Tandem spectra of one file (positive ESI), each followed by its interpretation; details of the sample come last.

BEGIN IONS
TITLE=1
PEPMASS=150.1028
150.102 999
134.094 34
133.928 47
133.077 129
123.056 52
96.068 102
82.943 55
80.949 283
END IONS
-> Composition C8H12N3+; not identified further. This scan alone may not settle the call. Observed at 867 s.

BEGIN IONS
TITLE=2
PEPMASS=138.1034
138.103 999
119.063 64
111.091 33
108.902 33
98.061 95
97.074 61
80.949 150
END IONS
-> Tentative composition C7H12N3+. This scan alone may not settle the call. Observed at 868 s.

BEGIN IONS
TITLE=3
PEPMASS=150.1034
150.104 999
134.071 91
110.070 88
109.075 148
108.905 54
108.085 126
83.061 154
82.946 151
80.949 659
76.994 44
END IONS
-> Tentative composition C8H12N3+. This scan alone may not settle the call. Observed at 871 s.

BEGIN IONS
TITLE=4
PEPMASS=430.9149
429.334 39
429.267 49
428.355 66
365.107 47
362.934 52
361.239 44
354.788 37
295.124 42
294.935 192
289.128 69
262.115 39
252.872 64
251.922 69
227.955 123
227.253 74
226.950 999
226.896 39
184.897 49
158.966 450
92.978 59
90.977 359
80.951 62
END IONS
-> Likely inorganic or metal-containing ion. Observed at 871 s.

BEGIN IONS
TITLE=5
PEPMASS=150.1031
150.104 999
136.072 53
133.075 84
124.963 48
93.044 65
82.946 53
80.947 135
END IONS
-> Tentative composition C8H12N3+. This scan alone may not settle the call. Observed at 872 s.

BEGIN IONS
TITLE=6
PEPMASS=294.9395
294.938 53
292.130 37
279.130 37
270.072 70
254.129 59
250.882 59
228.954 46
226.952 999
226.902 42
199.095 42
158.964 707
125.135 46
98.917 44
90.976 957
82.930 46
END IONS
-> Reads as salt cluster ion (C4O4F6Na3+). Observed at 872 s.

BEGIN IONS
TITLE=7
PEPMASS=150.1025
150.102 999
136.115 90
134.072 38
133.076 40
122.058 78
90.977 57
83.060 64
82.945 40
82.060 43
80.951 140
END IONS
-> Tentative composition C8H12N3+. Observed at 873 s.

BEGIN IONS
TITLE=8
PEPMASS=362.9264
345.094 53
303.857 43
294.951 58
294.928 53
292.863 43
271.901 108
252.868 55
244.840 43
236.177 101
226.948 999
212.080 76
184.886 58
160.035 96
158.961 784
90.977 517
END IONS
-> Likely inorganic or metal-containing ion. Observed at 873 s.

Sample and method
Organism or sample type: Citrus sinensis
MS platform: maXis 4G
Preparation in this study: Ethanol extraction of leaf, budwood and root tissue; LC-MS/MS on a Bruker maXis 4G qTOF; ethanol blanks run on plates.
This injection: disease rating: 3; extract: ethanol; strain: Valencia scion; genotype: rootstock Swingle; material: Leaf; setting: orchard grove
Project: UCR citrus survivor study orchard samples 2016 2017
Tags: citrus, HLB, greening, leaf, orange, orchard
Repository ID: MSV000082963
